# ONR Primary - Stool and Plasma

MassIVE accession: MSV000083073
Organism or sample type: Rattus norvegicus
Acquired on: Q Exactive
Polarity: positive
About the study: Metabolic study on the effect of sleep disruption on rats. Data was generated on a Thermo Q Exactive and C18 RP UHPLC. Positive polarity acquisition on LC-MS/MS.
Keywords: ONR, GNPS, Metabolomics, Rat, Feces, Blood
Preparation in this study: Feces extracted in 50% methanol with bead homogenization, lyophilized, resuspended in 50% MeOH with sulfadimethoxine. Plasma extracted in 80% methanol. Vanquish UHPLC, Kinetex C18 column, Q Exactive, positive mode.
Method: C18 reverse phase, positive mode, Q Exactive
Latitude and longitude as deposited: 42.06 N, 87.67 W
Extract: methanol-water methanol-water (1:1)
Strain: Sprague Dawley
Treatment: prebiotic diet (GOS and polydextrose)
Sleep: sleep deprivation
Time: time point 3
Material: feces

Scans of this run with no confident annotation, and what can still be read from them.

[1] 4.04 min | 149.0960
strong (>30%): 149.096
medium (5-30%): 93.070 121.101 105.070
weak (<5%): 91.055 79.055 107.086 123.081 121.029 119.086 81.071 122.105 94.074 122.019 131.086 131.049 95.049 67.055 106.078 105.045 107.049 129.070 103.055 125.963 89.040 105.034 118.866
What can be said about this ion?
C10H13O+; most likely C10H12O as [M+H]+. No structure assigned.
Structure candidates for C10H12O [M+H]+, most likely first: Mesitaldehyde, Cc1cc(C)c(C=O)c(C)c1, p=0.05; Cuminaldehyde, CC(C)c1ccc(C=O)cc1, p=0.03; 2,4,5-trimethylbenzaldehyde, Cc1cc(C)c(C=O)cc1C, p=0.03; not listed, p=0.89
Peaks: 149.096 precursor; 131.086 C10H11+ loss of H2O; 123.081 C8H11O+ loss of C2H2; 121.101 C9H13+ loss of CO; 119.086 C9H11+ loss of CH2O; 107.086 C8H11+ loss of C2H2O; 105.070 C8H9+ loss of C2H4O; 95.049 C6H7O+ loss of C4H6; 93.070 C7H9+ loss of C3H4O; 91.055 C7H7+ loss of C3H6O; 81.071 C6H9+ loss of C4H4O; 79.055 C6H7+ loss of C4H6O

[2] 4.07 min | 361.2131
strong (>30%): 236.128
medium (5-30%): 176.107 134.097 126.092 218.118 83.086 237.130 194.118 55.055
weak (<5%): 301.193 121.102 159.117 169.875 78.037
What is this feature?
Best ion formula, uncertain: C23H30NaO2+. Another ion of the same compound would help confirm this. Some main peaks are unassigned, so the spectrum may be mixed.

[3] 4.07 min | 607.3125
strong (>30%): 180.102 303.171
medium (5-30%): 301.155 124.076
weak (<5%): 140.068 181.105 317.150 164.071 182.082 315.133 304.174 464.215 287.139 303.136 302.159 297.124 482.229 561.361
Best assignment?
Best ion formula, uncertain: C33H43N4O7+.
Peaks: 303.171 C17H23N2O3+; 301.155 C17H21N2O3+; 180.102 C10H14NO2+; 124.076 C7H10NO+

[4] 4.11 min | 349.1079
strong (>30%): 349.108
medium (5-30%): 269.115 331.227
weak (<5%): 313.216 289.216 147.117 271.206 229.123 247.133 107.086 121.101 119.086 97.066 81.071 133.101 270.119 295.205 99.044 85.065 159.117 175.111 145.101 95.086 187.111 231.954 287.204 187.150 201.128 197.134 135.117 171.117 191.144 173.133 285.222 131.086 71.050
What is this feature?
C16H22NaO5S+; most likely C16H22O5S as [M+Na]+. No structure assigned. This scan alone may not settle the call.
Peaks: 349.108 precursor; 269.115 C15H18NaO3+ loss of CH4O2S; 247.133 C15H19O3+; 201.128 C14H17O+; 191.144 C13H19O+; 187.111 C13H15O+; 175.111 C12H15O+; 173.133 C13H17+; 171.117 C13H15+; 159.117 C12H15+; 147.117 C11H15+; 145.101 C11H13+; 135.117 C10H15+; 133.101 C10H13+; 131.086 C10H11+; 121.101 C9H13+; 119.086 C9H11+; 107.086 C8H11+; 99.044 C5H7O2+; 97.066 C6H9O+; 95.086 C7H11+; 85.065 C5H9O+; 81.071 C6H9+; 71.050 C4H7O+

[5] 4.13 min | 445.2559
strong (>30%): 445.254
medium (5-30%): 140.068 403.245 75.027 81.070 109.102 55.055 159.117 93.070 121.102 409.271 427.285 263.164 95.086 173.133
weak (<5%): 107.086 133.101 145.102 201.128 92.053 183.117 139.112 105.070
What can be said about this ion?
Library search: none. No formula scored well. Neutral losses: C2H2O to 403.245. Low-mass fragments fit 173.133 C13H17+, 159.117 C12H15+, 145.102 C11H13+, 139.112 C9H15O+, 133.101 C10H13+, 121.102 C9H13+, 109.102 C8H13+, 107.086 C8H11+, 105.070 C8H9+, 95.086 C7H11+, 93.070 C7H9+, 81.070 C6H9+.

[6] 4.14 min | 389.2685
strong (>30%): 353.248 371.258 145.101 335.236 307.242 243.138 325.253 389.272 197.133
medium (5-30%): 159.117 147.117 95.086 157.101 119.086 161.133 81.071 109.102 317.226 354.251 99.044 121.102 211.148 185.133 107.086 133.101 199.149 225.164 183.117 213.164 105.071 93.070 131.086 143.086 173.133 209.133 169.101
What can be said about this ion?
[M+H-2H2O]+ of C24H40O6; probably CC(CCC(=O)O)C1CCC2C3C(O)C(O)C4CC(O)CCC4(C)C3CC(O)C12C or a near isomer. Likely class: Steroids and steroid derivatives.
Structure candidates, most likely first: 3beta,7alpha,12alpha-Trihydroxychol-5-en-24-oic Acid, CC(CCC(=O)O)C1CCC2C3C(O)C=C4CC(O)CCC4(C)C3CC(O)C12C as [M+H-H2O]+, p=0.11; CC(CCC(=O)O)C1CCC2C3C(O)C(O)C4CC(O)CCC4(C)C3CC(O)C12C as [M+H-2H2O]+, p=0.05; CC(CCC(=O)O)C1CCC2C3C(=O)C(O)C4CC(O)CCC4(C)C3CCC12C as [M+H-H2O]+, p=0.04; not listed, p=0.80
Peaks: 389.272 precursor; 371.258 C24H35O3+ loss of H2O; 353.248 C24H33O2+ loss of 2 H2O; 325.253 C23H33O+ loss of CH2O2 + H2O; 307.242 C23H31+ loss of CH6O4; 243.138 C16H19O2+; 225.164 C17H21+; 213.164 C16H21+; 211.148 C16H19+; 209.133 C16H17+; 199.149 C15H19+; 197.133 C15H17+; 185.133 C14H17+; 183.117 C14H15+; 173.133 C13H17+; 169.101 C13H13+; 161.133 C12H17+; 159.117 C12H15+; 157.101 C12H13+; 147.117 C11H15+; 145.101 C11H13+; 143.086 C11H11+; 133.101 C10H13+; 131.086 C10H11+; 121.102 C9H13+; 119.086 C9H11+; 109.102 C8H13+; 107.086 C8H11+; 105.071 C8H9+; 99.044 C5H7O2+; 95.086 C7H11+; 93.070 C7H9+; 81.071 C6H9+

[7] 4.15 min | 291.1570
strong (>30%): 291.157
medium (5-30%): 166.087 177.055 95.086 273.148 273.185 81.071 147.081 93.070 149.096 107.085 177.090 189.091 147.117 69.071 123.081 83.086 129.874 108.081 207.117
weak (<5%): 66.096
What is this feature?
Best ion formula, uncertain: C15H24NaO4+. This scan alone may not settle the call.

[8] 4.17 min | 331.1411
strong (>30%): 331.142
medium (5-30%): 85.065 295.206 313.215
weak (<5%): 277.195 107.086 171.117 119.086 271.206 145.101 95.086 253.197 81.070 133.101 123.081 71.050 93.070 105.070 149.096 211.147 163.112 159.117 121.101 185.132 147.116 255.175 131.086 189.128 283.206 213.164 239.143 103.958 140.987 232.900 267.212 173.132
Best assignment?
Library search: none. No formula scored well. Low-mass fragments fit 173.132 C13H17+, 171.117 C13H15+, 163.112 C11H15O+, 159.117 C12H15+, 145.101 C11H13+, 133.101 C10H13+, 131.086 C10H11+, 123.081 C8H11O+, 121.101 C9H13+, 119.086 C9H11+, 107.086 C8H11+, 105.070 C8H9+, 95.086 C7H11+, 93.070 C7H9+, 85.065 C5H9O+, 81.070 C6H9+, 71.050 C4H7O+.

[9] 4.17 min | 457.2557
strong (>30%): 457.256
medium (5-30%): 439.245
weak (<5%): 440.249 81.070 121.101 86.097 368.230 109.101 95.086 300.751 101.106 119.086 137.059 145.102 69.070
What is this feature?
C25H38NaO6+; most likely C25H38O6 as [M+Na]+. No structure assigned. Likely class: Prenol lipids.
Peaks: 457.256 precursor; 439.245 C25H36NaO5+ loss of H2O; 145.102 C11H13+; 137.059 C8H9O2+; 121.101 C9H13+; 119.086 C9H11+; 109.101 C8H13+; 95.086 C7H11+; 81.070 C6H9+; 69.070 C5H9+

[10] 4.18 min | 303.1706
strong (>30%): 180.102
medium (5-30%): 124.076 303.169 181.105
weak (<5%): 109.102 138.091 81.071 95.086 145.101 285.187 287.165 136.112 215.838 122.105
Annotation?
Best ion formula, uncertain: C17H23N2O3+.
Peaks: 303.169 precursor; 180.102 C10H14NO2+; 124.076 C7H10NO+

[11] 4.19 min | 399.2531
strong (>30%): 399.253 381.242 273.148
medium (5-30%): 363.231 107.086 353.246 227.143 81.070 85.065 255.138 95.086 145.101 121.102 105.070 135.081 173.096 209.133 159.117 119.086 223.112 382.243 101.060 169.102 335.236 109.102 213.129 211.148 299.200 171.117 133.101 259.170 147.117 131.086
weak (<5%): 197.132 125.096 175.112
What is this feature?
The ion is C25H35O4+. Likely class: Prenol lipids.
Peaks: 399.253 precursor; 259.170 C17H23O2+; 255.138 C17H19O2+; 227.143 C16H19O+; 223.112 C16H15O+; 211.148 C16H19+; 209.133 C16H17+; 197.132 C15H17+; 175.112 C12H15O+; 173.096 C12H13O+; 171.117 C13H15+; 169.102 C13H13+; 159.117 C12H15+; 147.117 C11H15+; 145.101 C11H13+; 135.081 C9H11O+; 133.101 C10H13+; 131.086 C10H11+; 125.096 C8H13O+; 121.102 C9H13+; 119.086 C9H11+; 109.102 C8H13+; 107.086 C8H11+; 105.070 C8H9+; 101.060 C5H9O2+; 95.086 C7H11+; 85.065 C5H9O+; 81.070 C6H9+

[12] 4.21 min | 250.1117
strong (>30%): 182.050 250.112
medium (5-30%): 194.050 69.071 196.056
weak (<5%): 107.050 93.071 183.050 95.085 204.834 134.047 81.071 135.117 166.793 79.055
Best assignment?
[M+H]+ of C11H15N5S; best candidate, uncertain: N-(3-methylbut-2-enyl)-2-methylsulfanyl-7H-purin-6-amine, CSc1nc(NCC=C(C)C)c2[nH]cnc2n1.
Structure candidates for C11H15N5S [M+H]+, most likely first: N-(3-methylbut-2-enyl)-2-methylsulfanyl-7H-purin-6-amine, CSc1nc(NCC=C(C)C)c2[nH]cnc2n1, p=0.60; not listed, p=0.40
Peaks: 250.112 precursor; 194.050 C7H8N5S+ loss of C4H8; 182.050 C6H8N5S+ loss of C5H8; 95.085 C7H11+; 93.071 C7H9+; 69.071 C5H9+

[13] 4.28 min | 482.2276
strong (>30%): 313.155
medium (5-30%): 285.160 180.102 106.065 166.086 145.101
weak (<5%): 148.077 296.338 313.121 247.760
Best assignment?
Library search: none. Formula candidates: C22H38NNaO7P+, score 0.32; C26H32N3O6+, score 0.13. Low-mass fragments fit 145.101 C11H13+, 106.065 C7H8N+.

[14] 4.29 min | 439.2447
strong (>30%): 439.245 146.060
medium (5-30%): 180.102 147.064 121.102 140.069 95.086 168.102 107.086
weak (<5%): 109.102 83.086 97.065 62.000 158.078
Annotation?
Best ion formula, uncertain: C25H36NaO5+.

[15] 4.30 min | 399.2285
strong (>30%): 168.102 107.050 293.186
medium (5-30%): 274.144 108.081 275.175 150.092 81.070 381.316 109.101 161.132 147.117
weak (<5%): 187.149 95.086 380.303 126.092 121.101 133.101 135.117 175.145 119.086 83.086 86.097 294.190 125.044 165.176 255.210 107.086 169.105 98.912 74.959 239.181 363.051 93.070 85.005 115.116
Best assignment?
C23H31N2O4+; most likely C23H30N2O4 as [M+H]+. No structure assigned.
Peaks: 293.186 C16H25N2O3+; 274.144 C16H20NO3+; 187.149 C14H19+; 168.102 C9H14NO2+; 161.132 C12H17+; 150.092 C9H12NO+; 147.117 C11H15+; 133.101 C10H13+; 126.092 C7H12NO+; 121.101 C9H13+; 109.101 C8H13+; 108.081 C7H10N+; 107.050 C7H7O+; 95.086 C7H11+; 81.070 C6H9+

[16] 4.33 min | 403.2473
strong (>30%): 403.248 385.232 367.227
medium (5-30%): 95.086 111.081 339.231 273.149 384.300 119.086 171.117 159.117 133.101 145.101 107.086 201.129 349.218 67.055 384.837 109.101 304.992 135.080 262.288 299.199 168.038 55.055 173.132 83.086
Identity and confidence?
C24H35O5+; most likely C24H34O5 as [M+H]+. No structure assigned.
Peaks: 403.248 precursor; 367.227 C24H31O3+ loss of 2 H2O; 349.218 C24H29O2+ loss of 3 H2O; 339.231 C23H31O2+ loss of CH2O2 + H2O; 273.149 C17H21O3+; 173.132 C13H17+; 171.117 C13H15+; 159.117 C12H15+; 145.101 C11H13+; 135.080 C9H11O+; 133.101 C10H13+; 119.086 C9H11+; 111.081 C7H11O+; 109.101 C8H13+; 107.086 C8H11+; 95.086 C7H11+; 83.086 C6H11+; 67.055 C5H7+; 55.055 C4H7+
